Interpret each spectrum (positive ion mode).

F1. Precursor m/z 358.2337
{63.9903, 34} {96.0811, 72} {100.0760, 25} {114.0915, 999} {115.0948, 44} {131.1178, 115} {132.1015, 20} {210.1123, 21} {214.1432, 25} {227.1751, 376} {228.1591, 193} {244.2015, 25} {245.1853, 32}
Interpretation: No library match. Formula: undetermined. Small ions: 131.1178 C6H15N2O+, 114.0915 C6H12NO+, 96.0811 C6H10N+. Elutes at 85 s.

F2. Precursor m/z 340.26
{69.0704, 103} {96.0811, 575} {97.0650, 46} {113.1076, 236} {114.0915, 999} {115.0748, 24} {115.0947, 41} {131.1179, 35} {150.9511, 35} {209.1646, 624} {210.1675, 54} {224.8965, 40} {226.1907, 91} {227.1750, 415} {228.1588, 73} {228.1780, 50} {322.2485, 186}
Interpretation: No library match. Formula: undetermined. Small ions: 114.0915 C6H12NO+, 113.1076 C6H13N2+, 96.0811 C6H10N+, 69.0704 C5H9+. Elutes at 85 s.

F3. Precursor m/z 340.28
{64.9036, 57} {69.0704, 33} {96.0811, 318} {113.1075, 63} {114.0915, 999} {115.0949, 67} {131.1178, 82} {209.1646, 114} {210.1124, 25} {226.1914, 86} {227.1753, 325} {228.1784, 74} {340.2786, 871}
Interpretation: Best ion formula, uncertain: C18H35N4O2+. The selected precursor is its M+1 isotope peak. Elutes at 87 s.

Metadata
Organism or sample type: Euphorbiaceae
Acquired on: Q-Exactive Plus
Preparation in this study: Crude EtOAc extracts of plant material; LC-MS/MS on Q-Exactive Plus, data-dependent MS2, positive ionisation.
Extract: ethyl acetate
Setting: New Caledonia
Material: plant crude extract
Method: Q-Exactive Plus, ddMS2, positive mode
Project: New Caledonian Euphorbiaceae part2
Accession: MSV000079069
